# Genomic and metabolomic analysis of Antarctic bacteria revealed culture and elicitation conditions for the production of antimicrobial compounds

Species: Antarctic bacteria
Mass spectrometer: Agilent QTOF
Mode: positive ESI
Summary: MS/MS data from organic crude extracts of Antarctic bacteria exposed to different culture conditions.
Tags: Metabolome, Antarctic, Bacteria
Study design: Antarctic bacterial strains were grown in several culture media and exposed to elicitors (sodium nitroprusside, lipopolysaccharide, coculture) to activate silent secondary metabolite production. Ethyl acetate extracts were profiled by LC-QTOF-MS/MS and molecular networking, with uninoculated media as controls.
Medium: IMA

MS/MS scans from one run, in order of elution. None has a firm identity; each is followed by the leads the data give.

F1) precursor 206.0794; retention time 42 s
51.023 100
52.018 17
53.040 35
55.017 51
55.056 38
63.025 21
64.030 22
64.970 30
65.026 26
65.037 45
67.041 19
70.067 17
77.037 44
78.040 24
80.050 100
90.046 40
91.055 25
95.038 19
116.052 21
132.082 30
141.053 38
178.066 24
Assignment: C11H12NO3+; most likely C11H11NO3 as [M+H]+. No structure assigned. A better scan would help confirm this. Estimated probability 0.70.
Annotated peaks: 141.053 C7H9O3+ (C4H3N lost) | 91.055 C7H7+ | 80.050 C5H6N+ | 77.037 C6H5+ | 65.037 C5H5+ | 55.017 C3H3O+ | 53.040 C4H5+ | 52.018 C3H2N+ | 51.023 C4H3+

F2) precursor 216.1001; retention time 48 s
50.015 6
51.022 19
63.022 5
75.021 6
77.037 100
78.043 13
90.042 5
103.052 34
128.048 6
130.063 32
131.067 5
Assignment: C13H14NO2+; most likely C13H13NO2 as [M+H]+. No structure assigned. Estimated probability 0.71.
Annotated peaks: 130.063 C9H8N+ (C4H6O2 lost) | 128.048 C9H6N+ (C4H8O2 lost) | 103.052 C8H7+ | 77.037 C6H5+ | 63.022 C5H3+ | 51.022 C4H3+

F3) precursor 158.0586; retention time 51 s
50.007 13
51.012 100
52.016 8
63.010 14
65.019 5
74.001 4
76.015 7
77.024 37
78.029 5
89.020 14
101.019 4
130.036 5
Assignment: Best ion formula, uncertain: C8H9NNaO+. Another ion of the same compound would help confirm this. Some main peaks are unassigned, so the spectrum may be mixed.

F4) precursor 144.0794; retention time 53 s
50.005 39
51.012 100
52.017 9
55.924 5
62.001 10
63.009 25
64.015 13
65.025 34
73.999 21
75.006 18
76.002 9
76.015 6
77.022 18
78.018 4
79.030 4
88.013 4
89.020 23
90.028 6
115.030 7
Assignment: Ion formula C10H10N+; adduct and structure open. A better scan would help confirm this. Some main peaks are unassigned, so the spectrum may be mixed.

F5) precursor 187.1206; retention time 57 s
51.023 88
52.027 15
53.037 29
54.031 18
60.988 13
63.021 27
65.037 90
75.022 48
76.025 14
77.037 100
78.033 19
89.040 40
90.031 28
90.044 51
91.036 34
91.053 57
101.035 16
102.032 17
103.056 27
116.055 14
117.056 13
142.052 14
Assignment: Best ion formula, uncertain: C12H15N2+. Estimated probability 0.74.
Annotated peaks: 102.032 C7H4N+ (C5H11N lost) | 91.053 C7H7+ (C5H8N2 lost) | 89.040 C7H5+ (C5H10N2 lost) | 78.033 C5H4N+ | 77.037 C6H5+ | 65.037 C5H5+ | 63.021 C5H3+ | 53.037 C4H5+ | 51.023 C4H3+

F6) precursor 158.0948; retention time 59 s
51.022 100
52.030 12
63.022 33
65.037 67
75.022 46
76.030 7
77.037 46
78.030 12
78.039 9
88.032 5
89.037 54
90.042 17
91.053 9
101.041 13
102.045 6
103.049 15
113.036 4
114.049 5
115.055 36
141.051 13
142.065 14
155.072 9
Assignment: Formula candidates: C11H12N+ (77% of fragment height). If right, neutral C11H11N, [M+H]+. Assuming C11H12N+: peaks explained: 142.065 C10H8N+, 115.055 C9H7+, 91.053 C7H7+, 89.037 C7H5+, 77.037 C6H5+, 65.037 C5H5+, 63.022 C5H3+, 51.022 C4H3+. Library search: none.

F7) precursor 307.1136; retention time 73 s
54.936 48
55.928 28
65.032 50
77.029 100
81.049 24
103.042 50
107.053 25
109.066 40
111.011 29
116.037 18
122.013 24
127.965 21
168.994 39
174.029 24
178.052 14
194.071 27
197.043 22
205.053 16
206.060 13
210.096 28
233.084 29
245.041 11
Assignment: Small ions: 109.066 C7H9O+. No formula scored well. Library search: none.

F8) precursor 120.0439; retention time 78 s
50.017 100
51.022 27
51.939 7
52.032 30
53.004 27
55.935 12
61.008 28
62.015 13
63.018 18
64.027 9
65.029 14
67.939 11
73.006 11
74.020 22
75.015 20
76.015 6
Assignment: Best ion formula, uncertain: C7H6NO+. Estimated probability 0.59.
Annotated peaks: 53.004 C3HO+ (C4H5N lost)

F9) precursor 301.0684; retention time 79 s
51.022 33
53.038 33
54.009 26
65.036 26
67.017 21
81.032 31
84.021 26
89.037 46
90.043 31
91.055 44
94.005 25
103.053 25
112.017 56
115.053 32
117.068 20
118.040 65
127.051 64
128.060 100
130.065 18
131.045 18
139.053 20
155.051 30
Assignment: Best ion formula, uncertain: C16H13O6+. Estimated probability 0.85.
Annotated peaks: 139.053 C11H7+ | 117.068 C9H9+ | 115.053 C9H7+ | 103.053 C8H7+ | 91.055 C7H7+ | 89.037 C7H5+ | 81.032 C5H5O+ | 67.017 C4H3O+ | 53.038 C4H5+ | 51.022 C4H3+

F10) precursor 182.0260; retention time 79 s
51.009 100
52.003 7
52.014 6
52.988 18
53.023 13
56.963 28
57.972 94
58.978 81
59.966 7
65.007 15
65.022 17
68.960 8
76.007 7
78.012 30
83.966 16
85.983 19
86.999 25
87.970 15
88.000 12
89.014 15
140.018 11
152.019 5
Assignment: Best ion formula, uncertain: C8H8NO2S+. A better scan would help confirm this. Some main peaks are unassigned, so the spectrum may be mixed.

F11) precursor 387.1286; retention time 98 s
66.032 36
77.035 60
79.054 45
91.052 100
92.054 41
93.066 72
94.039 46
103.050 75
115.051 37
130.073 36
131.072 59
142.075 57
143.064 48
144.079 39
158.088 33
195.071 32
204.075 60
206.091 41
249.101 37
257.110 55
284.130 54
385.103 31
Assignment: Small ions: 79.054 C6H7+. No formula scored well. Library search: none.

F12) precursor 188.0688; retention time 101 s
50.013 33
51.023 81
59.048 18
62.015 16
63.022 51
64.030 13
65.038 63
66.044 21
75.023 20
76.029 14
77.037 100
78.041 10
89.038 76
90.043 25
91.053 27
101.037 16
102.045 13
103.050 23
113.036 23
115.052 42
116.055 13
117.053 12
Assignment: Best ion formula, uncertain: C11H10NO2+. Estimated probability 0.51.
Annotated peaks: 115.052 C9H7+ (C2H3NO2 lost) | 101.037 C8H5+ (C3H5NO2 lost) | 91.053 C7H7+ (C4H3NO2 lost) | 89.038 C7H5+ (C4H5NO2 lost) | 77.037 C6H5+ | 65.038 C5H5+ | 63.022 C5H3+ | 51.023 C4H3+

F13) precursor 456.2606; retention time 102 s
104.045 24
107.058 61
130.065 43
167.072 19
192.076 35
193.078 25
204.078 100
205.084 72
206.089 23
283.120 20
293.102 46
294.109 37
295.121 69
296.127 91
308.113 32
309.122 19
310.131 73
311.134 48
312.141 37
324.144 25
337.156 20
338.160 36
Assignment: Small ions: 130.065 C9H8N+. Possible markers: 130.065 (indole methylene). No formula scored well. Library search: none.

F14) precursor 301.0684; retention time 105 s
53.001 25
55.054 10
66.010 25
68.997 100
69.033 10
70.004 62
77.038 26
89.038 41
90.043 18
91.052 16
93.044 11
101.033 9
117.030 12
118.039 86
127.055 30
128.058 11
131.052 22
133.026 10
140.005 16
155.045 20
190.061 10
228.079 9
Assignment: Best ion formula, uncertain: C16H13O6+. A better scan would help confirm this. Estimated probability 0.82.
Annotated peaks: 133.026 C8H5O2+ | 127.055 C10H7+ | 89.038 C7H5+ | 77.038 C6H5+ | 69.033 C4H5O+ | 68.997 C3HO2+ | 55.054 C4H7+ | 53.001 C3HO+

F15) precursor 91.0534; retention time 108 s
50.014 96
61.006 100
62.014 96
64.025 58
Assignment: Best ion formula, uncertain: C7H7+. Estimated probability 0.83.
